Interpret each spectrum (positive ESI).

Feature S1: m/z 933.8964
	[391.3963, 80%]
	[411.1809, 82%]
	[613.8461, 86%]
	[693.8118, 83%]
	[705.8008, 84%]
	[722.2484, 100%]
The ion is C59H117N2O5+. This ion alone may not settle the call.

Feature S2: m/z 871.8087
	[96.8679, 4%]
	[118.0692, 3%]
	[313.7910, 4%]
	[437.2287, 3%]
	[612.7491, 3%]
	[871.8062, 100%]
Tentative composition C55H108NaO5+. This ion alone may not settle the call.

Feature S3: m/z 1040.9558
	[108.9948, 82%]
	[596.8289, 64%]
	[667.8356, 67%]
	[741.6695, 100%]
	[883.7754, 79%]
The ion is C67H126NO6+.

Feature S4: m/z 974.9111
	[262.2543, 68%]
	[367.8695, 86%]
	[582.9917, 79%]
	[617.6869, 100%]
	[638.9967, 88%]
Tentative composition C62H120NO6+. Some main peaks are unassigned, so the spectrum may be mixed.

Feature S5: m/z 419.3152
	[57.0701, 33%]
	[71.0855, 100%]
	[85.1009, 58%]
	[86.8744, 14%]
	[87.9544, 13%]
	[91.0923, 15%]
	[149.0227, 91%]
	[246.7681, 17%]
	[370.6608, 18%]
Formula candidates: C26H43O4+ (63% of fragment height). The first would be C26H42O4 as [M+H]+. Under C26H43O4+: fragment formulas: 149.0227 C8H5O3+, 85.1009 C6H13+, 71.0855 C5H11+, 57.0701 C4H9+.

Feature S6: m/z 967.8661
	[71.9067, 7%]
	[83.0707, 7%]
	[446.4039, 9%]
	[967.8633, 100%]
The ion is C61H116NaO6+. This ion alone may not settle the call.

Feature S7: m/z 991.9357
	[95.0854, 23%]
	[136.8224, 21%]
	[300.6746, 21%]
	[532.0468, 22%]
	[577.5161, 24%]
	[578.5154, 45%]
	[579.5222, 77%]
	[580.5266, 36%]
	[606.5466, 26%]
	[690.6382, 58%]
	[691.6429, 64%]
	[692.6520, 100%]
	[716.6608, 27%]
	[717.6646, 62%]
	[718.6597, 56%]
Tentative composition C62H123N2O6+. This ion alone may not settle the call.
Assigned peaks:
692.6520 C44H86NO4+
690.6382 C44H84NO4+
577.5161 C37H69O4+
95.0854 C7H11+

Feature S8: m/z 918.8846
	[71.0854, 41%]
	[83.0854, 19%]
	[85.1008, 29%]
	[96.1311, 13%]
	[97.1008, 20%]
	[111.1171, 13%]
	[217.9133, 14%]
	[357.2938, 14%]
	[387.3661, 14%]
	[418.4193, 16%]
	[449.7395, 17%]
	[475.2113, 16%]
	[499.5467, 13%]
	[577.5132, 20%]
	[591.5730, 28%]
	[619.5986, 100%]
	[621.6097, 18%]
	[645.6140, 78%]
C59H116NO5+; most likely C59H112O5 as [M+NH4]+. No structure assigned.
Assigned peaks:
645.6140 C43H81O3+
619.5986 C41H79O3+
111.1171 C8H15+
97.1008 C7H13+
85.1008 C6H13+
83.0854 C6H11+
71.0854 C5H11+

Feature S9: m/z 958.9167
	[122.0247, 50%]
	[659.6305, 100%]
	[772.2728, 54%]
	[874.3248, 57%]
Tentative composition C62H120NO5+.

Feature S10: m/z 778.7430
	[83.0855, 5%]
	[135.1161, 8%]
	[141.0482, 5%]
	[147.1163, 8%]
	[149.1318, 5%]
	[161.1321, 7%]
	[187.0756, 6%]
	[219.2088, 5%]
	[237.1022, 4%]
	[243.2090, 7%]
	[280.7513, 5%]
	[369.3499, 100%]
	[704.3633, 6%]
C53H96NO2+; most likely C53H92O2 as [M+NH4]+. No structure assigned. Likely class: Steroids and steroid derivatives.
Assigned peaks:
369.3499 C27H45+
243.2090 C18H27+
187.0756 C12H11O2+
161.1321 C12H17+
149.1318 C11H17+
147.1163 C11H15+
135.1161 C10H15+
83.0855 C6H11+

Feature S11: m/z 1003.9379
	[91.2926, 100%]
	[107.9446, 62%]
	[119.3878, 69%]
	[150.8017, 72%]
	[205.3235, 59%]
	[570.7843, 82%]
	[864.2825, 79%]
The ion is C63H123N2O6+. This ion alone may not settle the call. Some main peaks are unassigned, so the spectrum may be mixed.

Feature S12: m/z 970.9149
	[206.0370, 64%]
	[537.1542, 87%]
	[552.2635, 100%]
Tentative composition C63H120NO5+. This ion alone may not settle the call. Some main peaks are unassigned, so the spectrum may be mixed.

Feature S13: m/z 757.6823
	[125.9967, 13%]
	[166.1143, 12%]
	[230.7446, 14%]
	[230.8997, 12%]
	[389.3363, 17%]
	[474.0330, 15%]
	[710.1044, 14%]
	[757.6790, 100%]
The ion is C51H90NaO2+. This ion alone may not settle the call.

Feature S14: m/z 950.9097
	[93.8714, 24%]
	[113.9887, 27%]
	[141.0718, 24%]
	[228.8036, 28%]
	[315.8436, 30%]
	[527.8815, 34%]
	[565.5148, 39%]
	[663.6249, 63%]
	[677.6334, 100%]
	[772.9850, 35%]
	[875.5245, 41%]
The ion is C60H120NO6+.

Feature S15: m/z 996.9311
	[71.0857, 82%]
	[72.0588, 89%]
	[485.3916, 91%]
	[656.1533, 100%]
Tentative composition C65H122NO5+. Some main peaks are unassigned, so the spectrum may be mixed.

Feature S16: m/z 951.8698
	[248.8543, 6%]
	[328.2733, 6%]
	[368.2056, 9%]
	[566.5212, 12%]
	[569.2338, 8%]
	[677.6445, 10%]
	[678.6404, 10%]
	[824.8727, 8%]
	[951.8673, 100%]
The ion is C61H116NaO5+. This ion alone may not settle the call.

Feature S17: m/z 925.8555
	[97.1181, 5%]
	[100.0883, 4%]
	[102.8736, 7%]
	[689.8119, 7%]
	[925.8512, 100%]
Tentative composition C59H114NaO5+. This ion alone may not settle the call.

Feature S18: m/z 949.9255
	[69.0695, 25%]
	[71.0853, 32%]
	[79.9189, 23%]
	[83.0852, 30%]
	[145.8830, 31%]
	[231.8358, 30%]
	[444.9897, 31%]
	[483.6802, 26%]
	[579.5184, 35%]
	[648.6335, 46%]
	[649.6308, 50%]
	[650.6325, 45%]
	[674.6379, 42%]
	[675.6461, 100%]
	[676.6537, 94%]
Unassigned.

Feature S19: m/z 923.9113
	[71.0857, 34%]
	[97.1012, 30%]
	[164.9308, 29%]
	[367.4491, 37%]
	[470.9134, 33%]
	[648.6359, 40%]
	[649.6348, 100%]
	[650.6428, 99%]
Tentative composition C58H119N2O5+.
Ranked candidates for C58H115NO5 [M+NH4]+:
CCCCCCCCCCCCCCCCCCCCCCC(O)C(CO)NC(=O)CCCCCCCCCCCCCCCCOC(=O)CCCCCCCCCCCCCCC 0.13
CCCCCCCCCCCCCCCCCCCCC(O)C(CO)NC(=O)CCCCCCCCCCCCCCCCCCOC(=O)CCCCCCCCCCCCCCC 0.05
CCCCCCCCCCCCCCCCCCCCCCCC(O)C(CO)NC(=O)CCCCCCCCCCCCCCCOC(=O)CCCCCCCCCCCCCCC 0.03
not listed 0.79
Assigned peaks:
650.6428 C42H84NO3+
97.1012 C7H13+
71.0857 C5H11+

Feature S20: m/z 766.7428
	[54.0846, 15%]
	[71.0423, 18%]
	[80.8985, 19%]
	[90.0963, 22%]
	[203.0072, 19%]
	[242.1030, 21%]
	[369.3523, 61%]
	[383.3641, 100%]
Tentative composition C52H96NO2+.

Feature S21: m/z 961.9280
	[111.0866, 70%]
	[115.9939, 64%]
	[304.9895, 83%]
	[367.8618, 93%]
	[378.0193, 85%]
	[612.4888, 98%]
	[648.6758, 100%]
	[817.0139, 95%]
Tentative composition C61H121N2O5+. This ion alone may not settle the call. Some main peaks are unassigned, so the spectrum may be mixed.

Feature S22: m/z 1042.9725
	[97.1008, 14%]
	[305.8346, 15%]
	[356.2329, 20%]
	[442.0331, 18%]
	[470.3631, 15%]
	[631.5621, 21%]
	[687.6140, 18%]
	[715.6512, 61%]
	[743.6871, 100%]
Tentative composition C67H128NO6+.
Assigned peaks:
743.6871 C49H91O4+
687.6140 C44H81NO4+•
631.5621 C41H75O4+
470.3631 C30H48NO3+
356.2329 C23H32O3+•
97.1008 C7H13+

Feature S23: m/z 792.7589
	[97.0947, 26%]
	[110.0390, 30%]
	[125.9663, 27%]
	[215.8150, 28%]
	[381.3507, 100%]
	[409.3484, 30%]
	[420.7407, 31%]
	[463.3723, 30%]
Tentative composition C54H98NO2+. Some main peaks are unassigned, so the spectrum may be mixed.

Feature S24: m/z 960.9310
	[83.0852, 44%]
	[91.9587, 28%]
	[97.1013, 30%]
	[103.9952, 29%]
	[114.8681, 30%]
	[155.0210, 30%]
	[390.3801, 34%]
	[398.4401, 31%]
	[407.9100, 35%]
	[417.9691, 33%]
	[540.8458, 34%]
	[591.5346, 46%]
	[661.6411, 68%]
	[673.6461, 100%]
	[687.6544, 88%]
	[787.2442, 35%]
C62H122NO5+; most likely C62H118O5 as [M+NH4]+. No structure assigned.

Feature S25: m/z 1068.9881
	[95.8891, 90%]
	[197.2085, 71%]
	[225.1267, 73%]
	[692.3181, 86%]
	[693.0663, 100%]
Tentative composition C69H130NO6+. Some main peaks are unassigned, so the spectrum may be mixed.

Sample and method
Organism: Homo sapiens
Instrument: Thermo Q Exactive Orbitrap
Strain: CWR22res
Extract: butanol-methanol 1:1
Material: prostate cancer cells
Genotype: THEM6 overexpression
Sample: chromatography: Reversed phase; Acquity CSH C18 (100 x 2.1mm, 1.7um); condition: CWR22res_T6_OE
Study: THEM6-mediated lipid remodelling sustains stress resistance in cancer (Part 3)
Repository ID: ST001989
